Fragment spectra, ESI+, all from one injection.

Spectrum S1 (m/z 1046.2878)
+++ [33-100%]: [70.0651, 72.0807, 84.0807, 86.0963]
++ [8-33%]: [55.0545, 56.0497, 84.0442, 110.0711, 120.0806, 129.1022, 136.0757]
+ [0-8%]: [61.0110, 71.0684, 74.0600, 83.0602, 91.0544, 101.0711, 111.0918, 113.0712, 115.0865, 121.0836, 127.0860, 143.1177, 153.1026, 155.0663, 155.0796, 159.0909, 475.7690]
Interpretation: By mass alone: 136.0757 C8H10NO+, 129.1022 C6H13N2O+, 120.0806 C8H10N+, 115.0865 C5H11N2O+, 110.0711 C5H8N3+, 91.0544 C7H7+, 86.0963 C5H12N+, 84.0807 C5H10N+, 84.0442 C4H6NO+, 83.0602 C4H7N2+, 74.0600 C3H8NO+, 72.0807 C4H10N+, 70.0651 C4H8N+, 56.0497 C3H6N+, 55.0545 C4H7+. Possible markers: 120.0806 (phenylalanine immonium), 110.0711 (histidine immonium), 86.0963 (leucine or isoleucine immonium). No formula scored well. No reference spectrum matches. RT = 310 s

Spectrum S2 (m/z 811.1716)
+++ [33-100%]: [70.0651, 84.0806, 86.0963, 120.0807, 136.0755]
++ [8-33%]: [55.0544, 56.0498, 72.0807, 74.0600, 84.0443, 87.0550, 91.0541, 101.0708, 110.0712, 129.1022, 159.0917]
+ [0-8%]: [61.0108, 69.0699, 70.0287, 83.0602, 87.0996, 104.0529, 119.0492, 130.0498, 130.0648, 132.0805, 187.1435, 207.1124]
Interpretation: By mass alone: 159.0917 C10H11N2+, 136.0755 C8H10NO+, 132.0805 C9H10N+, 130.0648 C9H8N+, 130.0498 C5H8NO3+, 129.1022 C6H13N2O+, 120.0807 C8H10N+, 110.0712 C5H8N3+, 101.0708 C4H9N2O+, 91.0541 C7H7+, 87.0550 C3H7N2O+, 86.0963 C5H12N+, 84.0806 C5H10N+, 84.0443 C4H6NO+, 83.0602 C4H7N2+, 74.0600 C3H8NO+, 72.0807 C4H10N+, 70.0651 C4H8N+, 69.0699 C5H9+, 56.0498 C3H6N+, 55.0544 C4H7+. Possible markers: 136.0755 (tyrosine immonium), 120.0807 (phenylalanine immonium), 110.0712 (histidine immonium). No formula scored well. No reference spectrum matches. RT = 311 s

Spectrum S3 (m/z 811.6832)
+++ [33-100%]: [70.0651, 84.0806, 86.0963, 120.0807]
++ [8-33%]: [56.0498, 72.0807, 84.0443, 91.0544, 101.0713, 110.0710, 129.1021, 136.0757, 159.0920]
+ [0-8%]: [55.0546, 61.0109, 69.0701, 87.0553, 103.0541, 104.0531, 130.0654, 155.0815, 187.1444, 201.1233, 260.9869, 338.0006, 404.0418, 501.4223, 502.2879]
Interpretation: By mass alone: 159.0920 C10H11N2+, 155.0815 C7H11N2O2+, 136.0757 C8H10NO+, 129.1021 C6H13N2O+, 120.0807 C8H10N+, 110.0710 C5H8N3+, 103.0541 C8H7+, 101.0713 C4H9N2O+, 91.0544 C7H7+, 87.0553 C3H7N2O+, 86.0963 C5H12N+, 84.0806 C5H10N+, 84.0443 C4H6NO+, 72.0807 C4H10N+, 70.0651 C4H8N+, 56.0498 C3H6N+, 55.0546 C4H7+. Possible markers: 136.0757 (tyrosine immonium), 120.0807 (phenylalanine immonium), 110.0710 (histidine immonium). No formula scored well. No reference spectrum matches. RT = 313 s

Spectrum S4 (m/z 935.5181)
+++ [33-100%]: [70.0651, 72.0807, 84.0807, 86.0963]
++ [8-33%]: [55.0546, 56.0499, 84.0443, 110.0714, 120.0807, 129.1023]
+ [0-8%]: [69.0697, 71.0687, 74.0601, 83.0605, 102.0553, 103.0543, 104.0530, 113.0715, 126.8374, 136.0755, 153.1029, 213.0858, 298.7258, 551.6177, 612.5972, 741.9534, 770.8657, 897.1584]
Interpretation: By mass alone: 136.0755 C8H10NO+, 129.1023 C6H13N2O+, 120.0807 C8H10N+, 110.0714 C5H8N3+, 103.0543 C8H7+, 102.0553 C4H8NO2+, 86.0963 C5H12N+, 84.0807 C5H10N+, 84.0443 C4H6NO+, 83.0605 C4H7N2+, 74.0601 C3H8NO+, 72.0807 C4H10N+, 70.0651 C4H8N+, 56.0499 C3H6N+, 55.0546 C4H7+. Possible markers: 120.0807 (phenylalanine immonium), 110.0714 (histidine immonium), 86.0963 (leucine or isoleucine immonium). No formula scored well. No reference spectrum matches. RT = 313 s

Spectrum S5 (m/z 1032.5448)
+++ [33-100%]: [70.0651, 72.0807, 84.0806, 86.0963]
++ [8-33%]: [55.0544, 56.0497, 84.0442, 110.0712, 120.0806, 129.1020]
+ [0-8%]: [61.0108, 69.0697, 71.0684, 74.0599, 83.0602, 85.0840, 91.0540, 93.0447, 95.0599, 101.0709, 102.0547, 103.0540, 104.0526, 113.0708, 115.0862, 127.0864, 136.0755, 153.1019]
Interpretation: By mass alone: 136.0755 C8H10NO+, 129.1020 C6H13N2O+, 120.0806 C8H10N+, 110.0712 C5H8N3+, 102.0547 C4H8NO2+, 86.0963 C5H12N+, 84.0806 C5H10N+, 84.0442 C4H6NO+, 74.0599 C3H8NO+, 72.0807 C4H10N+, 70.0651 C4H8N+, 56.0497 C3H6N+, 55.0544 C4H7+. Possible markers: 120.0806 (phenylalanine immonium), 110.0712 (histidine immonium), 86.0963 (leucine or isoleucine immonium). No formula scored well. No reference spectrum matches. RT = 314 s

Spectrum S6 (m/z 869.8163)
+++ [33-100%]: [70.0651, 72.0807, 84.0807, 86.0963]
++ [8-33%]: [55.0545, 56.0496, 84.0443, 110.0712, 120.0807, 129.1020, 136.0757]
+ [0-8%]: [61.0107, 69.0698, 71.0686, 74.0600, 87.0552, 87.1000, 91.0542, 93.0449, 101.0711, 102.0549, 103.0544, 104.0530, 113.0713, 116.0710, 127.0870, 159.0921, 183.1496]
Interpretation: By mass alone: 136.0757 C8H10NO+, 129.1020 C6H13N2O+, 120.0807 C8H10N+, 110.0712 C5H8N3+, 102.0549 C4H8NO2+, 86.0963 C5H12N+, 84.0807 C5H10N+, 84.0443 C4H6NO+, 74.0600 C3H8NO+, 72.0807 C4H10N+, 70.0651 C4H8N+, 56.0496 C3H6N+, 55.0545 C4H7+. Possible markers: 120.0807 (phenylalanine immonium), 110.0712 (histidine immonium), 86.0963 (leucine or isoleucine immonium). No formula scored well. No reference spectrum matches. RT = 315 s

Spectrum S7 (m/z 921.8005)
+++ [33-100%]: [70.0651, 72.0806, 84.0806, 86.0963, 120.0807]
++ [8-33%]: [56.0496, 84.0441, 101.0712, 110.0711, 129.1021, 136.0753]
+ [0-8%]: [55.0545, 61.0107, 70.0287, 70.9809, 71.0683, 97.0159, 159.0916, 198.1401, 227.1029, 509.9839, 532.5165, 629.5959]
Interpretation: By mass alone: 159.0916 C10H11N2+, 136.0753 C8H10NO+, 129.1021 C6H13N2O+, 120.0807 C8H10N+, 110.0711 C5H8N3+, 101.0712 C4H9N2O+, 86.0963 C5H12N+, 84.0806 C5H10N+, 84.0441 C4H6NO+, 72.0806 C4H10N+, 70.0651 C4H8N+, 70.0287 C3H4NO+, 56.0496 C3H6N+, 55.0545 C4H7+. Possible markers: 136.0753 (tyrosine immonium), 120.0807 (phenylalanine immonium), 110.0711 (histidine immonium). No formula scored well. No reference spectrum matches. RT = 316 s

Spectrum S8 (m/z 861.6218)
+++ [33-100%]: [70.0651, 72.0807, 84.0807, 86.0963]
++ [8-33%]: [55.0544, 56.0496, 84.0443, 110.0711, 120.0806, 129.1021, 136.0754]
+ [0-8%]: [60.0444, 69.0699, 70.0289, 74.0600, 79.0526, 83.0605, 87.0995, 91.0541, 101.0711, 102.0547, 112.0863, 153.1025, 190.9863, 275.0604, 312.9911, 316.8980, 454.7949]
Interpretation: By mass alone: 136.0754 C8H10NO+, 129.1021 C6H13N2O+, 120.0806 C8H10N+, 110.0711 C5H8N3+, 102.0547 C4H8NO2+, 86.0963 C5H12N+, 84.0807 C5H10N+, 84.0443 C4H6NO+, 74.0600 C3H8NO+, 72.0807 C4H10N+, 70.0651 C4H8N+, 60.0444 C2H6NO+, 56.0496 C3H6N+, 55.0544 C4H7+. Possible markers: 120.0806 (phenylalanine immonium), 110.0711 (histidine immonium), 86.0963 (leucine or isoleucine immonium). No formula scored well. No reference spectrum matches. RT = 317 s

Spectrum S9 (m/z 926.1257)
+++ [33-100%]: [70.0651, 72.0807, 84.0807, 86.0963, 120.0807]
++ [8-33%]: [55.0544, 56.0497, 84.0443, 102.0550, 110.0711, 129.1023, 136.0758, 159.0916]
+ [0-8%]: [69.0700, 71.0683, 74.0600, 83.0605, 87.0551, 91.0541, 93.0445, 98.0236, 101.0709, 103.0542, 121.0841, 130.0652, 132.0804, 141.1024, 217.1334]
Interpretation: By mass alone: 159.0916 C10H11N2+, 136.0758 C8H10NO+, 130.0652 C9H8N+, 129.1023 C6H13N2O+, 120.0807 C8H10N+, 110.0711 C5H8N3+, 103.0542 C8H7+, 102.0550 C4H8NO2+, 101.0709 C4H9N2O+, 91.0541 C7H7+, 86.0963 C5H12N+, 84.0807 C5H10N+, 84.0443 C4H6NO+, 74.0600 C3H8NO+, 72.0807 C4H10N+, 70.0651 C4H8N+, 56.0497 C3H6N+, 55.0544 C4H7+. Possible markers: 136.0758 (tyrosine immonium), 120.0807 (phenylalanine immonium), 110.0711 (histidine immonium). No formula scored well. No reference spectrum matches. RT = 317 s

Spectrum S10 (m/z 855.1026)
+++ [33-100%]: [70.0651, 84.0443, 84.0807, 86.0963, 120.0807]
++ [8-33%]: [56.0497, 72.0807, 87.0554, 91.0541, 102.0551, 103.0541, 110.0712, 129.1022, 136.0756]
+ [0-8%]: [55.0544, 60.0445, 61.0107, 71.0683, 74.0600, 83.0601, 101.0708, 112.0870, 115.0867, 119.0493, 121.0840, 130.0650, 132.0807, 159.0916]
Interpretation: By mass alone: 159.0916 C10H11N2+, 136.0756 C8H10NO+, 130.0650 C9H8N+, 129.1022 C6H13N2O+, 120.0807 C8H10N+, 110.0712 C5H8N3+, 103.0541 C8H7+, 102.0551 C4H8NO2+, 101.0708 C4H9N2O+, 91.0541 C7H7+, 87.0554 C3H7N2O+, 86.0963 C5H12N+, 84.0807 C5H10N+, 84.0443 C4H6NO+, 74.0600 C3H8NO+, 72.0807 C4H10N+, 70.0651 C4H8N+, 60.0445 C2H6NO+, 56.0497 C3H6N+, 55.0544 C4H7+. Possible markers: 136.0756 (tyrosine immonium), 120.0807 (phenylalanine immonium), 110.0712 (histidine immonium). No formula scored well. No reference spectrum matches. RT = 318 s

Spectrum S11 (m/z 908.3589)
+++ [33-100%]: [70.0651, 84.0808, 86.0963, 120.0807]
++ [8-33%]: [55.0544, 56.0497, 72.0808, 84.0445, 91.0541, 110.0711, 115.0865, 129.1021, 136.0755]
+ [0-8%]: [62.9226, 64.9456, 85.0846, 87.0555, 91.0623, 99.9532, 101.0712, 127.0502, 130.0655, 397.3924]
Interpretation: By mass alone: 136.0755 C8H10NO+, 130.0655 C9H8N+, 129.1021 C6H13N2O+, 127.0502 C5H7N2O2+, 120.0807 C8H10N+, 115.0865 C5H11N2O+, 110.0711 C5H8N3+, 101.0712 C4H9N2O+, 91.0541 C7H7+, 87.0555 C3H7N2O+, 86.0963 C5H12N+, 84.0808 C5H10N+, 84.0445 C4H6NO+, 72.0808 C4H10N+, 70.0651 C4H8N+, 56.0497 C3H6N+, 55.0544 C4H7+. Possible markers: 136.0755 (tyrosine immonium), 120.0807 (phenylalanine immonium), 110.0711 (histidine immonium). No formula scored well. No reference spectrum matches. RT = 318 s

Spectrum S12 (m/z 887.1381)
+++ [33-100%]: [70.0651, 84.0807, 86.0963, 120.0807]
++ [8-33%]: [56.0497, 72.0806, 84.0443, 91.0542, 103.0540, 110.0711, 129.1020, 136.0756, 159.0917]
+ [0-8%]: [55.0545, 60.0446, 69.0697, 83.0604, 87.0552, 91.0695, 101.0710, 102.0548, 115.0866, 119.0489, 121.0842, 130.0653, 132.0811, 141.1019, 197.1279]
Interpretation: By mass alone: 159.0917 C10H11N2+, 136.0756 C8H10NO+, 130.0653 C9H8N+, 129.1020 C6H13N2O+, 120.0807 C8H10N+, 115.0866 C5H11N2O+, 110.0711 C5H8N3+, 103.0540 C8H7+, 102.0548 C4H8NO2+, 101.0710 C4H9N2O+, 91.0542 C7H7+, 86.0963 C5H12N+, 84.0807 C5H10N+, 84.0443 C4H6NO+, 72.0806 C4H10N+, 70.0651 C4H8N+, 60.0446 C2H6NO+, 56.0497 C3H6N+, 55.0545 C4H7+. Possible markers: 136.0756 (tyrosine immonium), 120.0807 (phenylalanine immonium), 110.0711 (histidine immonium). No formula scored well. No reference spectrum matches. RT = 318 s

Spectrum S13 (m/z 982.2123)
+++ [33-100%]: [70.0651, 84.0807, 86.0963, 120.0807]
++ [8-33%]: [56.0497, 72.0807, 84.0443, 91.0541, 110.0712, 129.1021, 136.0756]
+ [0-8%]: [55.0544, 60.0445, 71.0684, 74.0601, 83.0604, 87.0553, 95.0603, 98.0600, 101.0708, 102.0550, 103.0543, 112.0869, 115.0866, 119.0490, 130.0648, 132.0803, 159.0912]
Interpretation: By mass alone: 159.0912 C10H11N2+, 136.0756 C8H10NO+, 130.0648 C9H8N+, 129.1021 C6H13N2O+, 120.0807 C8H10N+, 112.0869 C5H10N3+, 110.0712 C5H8N3+, 103.0543 C8H7+, 102.0550 C4H8NO2+, 91.0541 C7H7+, 86.0963 C5H12N+, 84.0807 C5H10N+, 84.0443 C4H6NO+, 83.0604 C4H7N2+, 74.0601 C3H8NO+, 72.0807 C4H10N+, 70.0651 C4H8N+, 56.0497 C3H6N+, 55.0544 C4H7+. Possible markers: 136.0756 (tyrosine immonium), 120.0807 (phenylalanine immonium), 110.0712 (histidine immonium). No formula scored well. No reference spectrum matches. RT = 319 s

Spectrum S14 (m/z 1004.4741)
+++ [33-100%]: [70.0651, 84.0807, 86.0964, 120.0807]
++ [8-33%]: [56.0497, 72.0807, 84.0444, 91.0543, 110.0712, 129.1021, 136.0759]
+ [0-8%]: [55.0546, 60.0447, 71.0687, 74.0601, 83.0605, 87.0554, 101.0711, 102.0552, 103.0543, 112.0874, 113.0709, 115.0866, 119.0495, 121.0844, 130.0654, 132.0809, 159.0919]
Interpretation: By mass alone: 159.0919 C10H11N2+, 136.0759 C8H10NO+, 130.0654 C9H8N+, 129.1021 C6H13N2O+, 120.0807 C8H10N+, 110.0712 C5H8N3+, 103.0543 C8H7+, 91.0543 C7H7+, 86.0964 C5H12N+, 84.0807 C5H10N+, 84.0444 C4H6NO+, 72.0807 C4H10N+, 70.0651 C4H8N+, 60.0447 C2H6NO+, 56.0497 C3H6N+, 55.0546 C4H7+. Possible markers: 120.0807 (phenylalanine immonium), 110.0712 (histidine immonium), 86.0964 (leucine or isoleucine immonium). No formula scored well. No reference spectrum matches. RT = 319 s

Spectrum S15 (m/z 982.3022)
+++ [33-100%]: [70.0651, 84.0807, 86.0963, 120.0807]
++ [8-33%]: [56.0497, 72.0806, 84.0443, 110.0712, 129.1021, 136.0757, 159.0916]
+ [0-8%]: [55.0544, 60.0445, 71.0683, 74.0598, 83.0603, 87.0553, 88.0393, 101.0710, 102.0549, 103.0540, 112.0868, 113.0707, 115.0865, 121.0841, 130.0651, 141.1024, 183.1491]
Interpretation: By mass alone: 159.0916 C10H11N2+, 136.0757 C8H10NO+, 130.0651 C9H8N+, 129.1021 C6H13N2O+, 120.0807 C8H10N+, 115.0865 C5H11N2O+, 110.0712 C5H8N3+, 103.0540 C8H7+, 102.0549 C4H8NO2+, 101.0710 C4H9N2O+, 87.0553 C3H7N2O+, 86.0963 C5H12N+, 84.0807 C5H10N+, 84.0443 C4H6NO+, 83.0603 C4H7N2+, 72.0806 C4H10N+, 70.0651 C4H8N+, 56.0497 C3H6N+. Possible markers: 136.0757 (tyrosine immonium), 120.0807 (phenylalanine immonium), 110.0712 (histidine immonium). No formula scored well. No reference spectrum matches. RT = 320 s

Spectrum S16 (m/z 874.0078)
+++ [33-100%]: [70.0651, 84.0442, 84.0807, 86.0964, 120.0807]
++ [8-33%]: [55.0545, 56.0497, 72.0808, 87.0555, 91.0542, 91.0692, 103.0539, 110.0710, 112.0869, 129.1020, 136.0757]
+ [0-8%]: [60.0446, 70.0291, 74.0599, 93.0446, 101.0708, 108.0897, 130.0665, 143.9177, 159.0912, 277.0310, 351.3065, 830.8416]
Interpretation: By mass alone: 159.0912 C10H11N2+, 136.0757 C8H10NO+, 129.1020 C6H13N2O+, 120.0807 C8H10N+, 112.0869 C5H10N3+, 110.0710 C5H8N3+, 103.0539 C8H7+, 101.0708 C4H9N2O+, 93.0446 C5H5N2+, 91.0542 C7H7+, 87.0555 C3H7N2O+, 86.0964 C5H12N+, 84.0807 C5H10N+, 84.0442 C4H6NO+, 74.0599 C3H8NO+, 72.0808 C4H10N+, 70.0651 C4H8N+, 60.0446 C2H6NO+, 56.0497 C3H6N+, 55.0545 C4H7+. Possible markers: 136.0757 (tyrosine immonium), 120.0807 (phenylalanine immonium), 110.0710 (histidine immonium). No formula scored well. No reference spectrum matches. RT = 320 s

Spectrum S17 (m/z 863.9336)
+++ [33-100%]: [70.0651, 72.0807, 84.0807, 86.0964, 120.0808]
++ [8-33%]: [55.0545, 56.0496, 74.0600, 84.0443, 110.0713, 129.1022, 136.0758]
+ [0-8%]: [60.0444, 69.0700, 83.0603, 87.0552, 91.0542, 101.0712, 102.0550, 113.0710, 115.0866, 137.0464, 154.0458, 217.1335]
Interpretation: By mass alone: 136.0758 C8H10NO+, 129.1022 C6H13N2O+, 120.0808 C8H10N+, 110.0713 C5H8N3+, 101.0712 C4H9N2O+, 87.0552 C3H7N2O+, 86.0964 C5H12N+, 84.0807 C5H10N+, 84.0443 C4H6NO+, 83.0603 C4H7N2+, 74.0600 C3H8NO+, 72.0807 C4H10N+, 70.0651 C4H8N+, 56.0496 C3H6N+, 55.0545 C4H7+. Possible markers: 120.0808 (phenylalanine immonium), 110.0713 (histidine immonium), 86.0964 (leucine or isoleucine immonium). No formula scored well. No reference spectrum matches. RT = 321 s

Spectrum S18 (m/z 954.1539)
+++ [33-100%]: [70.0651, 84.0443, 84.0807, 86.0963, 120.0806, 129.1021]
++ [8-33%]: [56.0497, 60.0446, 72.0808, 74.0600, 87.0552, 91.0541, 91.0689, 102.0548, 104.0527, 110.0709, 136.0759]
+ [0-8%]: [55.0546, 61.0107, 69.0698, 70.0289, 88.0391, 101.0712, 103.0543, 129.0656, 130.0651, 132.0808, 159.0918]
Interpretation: By mass alone: 159.0918 C10H11N2+, 136.0759 C8H10NO+, 132.0808 C9H10N+, 130.0651 C9H8N+, 129.1021 C6H13N2O+, 129.0656 C5H9N2O2+, 120.0806 C8H10N+, 110.0709 C5H8N3+, 103.0543 C8H7+, 102.0548 C4H8NO2+, 101.0712 C4H9N2O+, 91.0541 C7H7+, 88.0391 C3H6NO2+, 87.0552 C3H7N2O+, 86.0963 C5H12N+, 84.0807 C5H10N+, 84.0443 C4H6NO+, 74.0600 C3H8NO+, 72.0808 C4H10N+, 70.0651 C4H8N+, 70.0289 C3H4NO+, 60.0446 C2H6NO+, 56.0497 C3H6N+. Possible markers: 136.0759 (tyrosine immonium), 120.0806 (phenylalanine immonium), 110.0709 (histidine immonium). No formula scored well. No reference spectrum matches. RT = 321 s

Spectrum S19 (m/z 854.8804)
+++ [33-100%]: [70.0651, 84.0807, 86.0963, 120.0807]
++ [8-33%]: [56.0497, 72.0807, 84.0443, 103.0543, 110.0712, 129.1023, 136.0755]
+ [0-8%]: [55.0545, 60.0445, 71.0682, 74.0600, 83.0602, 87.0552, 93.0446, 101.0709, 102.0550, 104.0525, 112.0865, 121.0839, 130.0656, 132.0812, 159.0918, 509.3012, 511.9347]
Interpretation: By mass alone: 159.0918 C10H11N2+, 136.0755 C8H10NO+, 129.1023 C6H13N2O+, 120.0807 C8H10N+, 110.0712 C5H8N3+, 103.0543 C8H7+, 102.0550 C4H8NO2+, 101.0709 C4H9N2O+, 87.0552 C3H7N2O+, 86.0963 C5H12N+, 84.0807 C5H10N+, 84.0443 C4H6NO+, 74.0600 C3H8NO+, 72.0807 C4H10N+, 70.0651 C4H8N+, 60.0445 C2H6NO+, 56.0497 C3H6N+, 55.0545 C4H7+. Possible markers: 136.0755 (tyrosine immonium), 120.0807 (phenylalanine immonium), 110.0712 (histidine immonium). No formula scored well. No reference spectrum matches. RT = 322 s

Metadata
Organism or sample type: Mus musculus
Mass spectrometer: Q Exactive
Run details: extract: 70% methanol; genotype: wild type; material: liver
Title: BAAT knockout mouse metabolome
MassIVE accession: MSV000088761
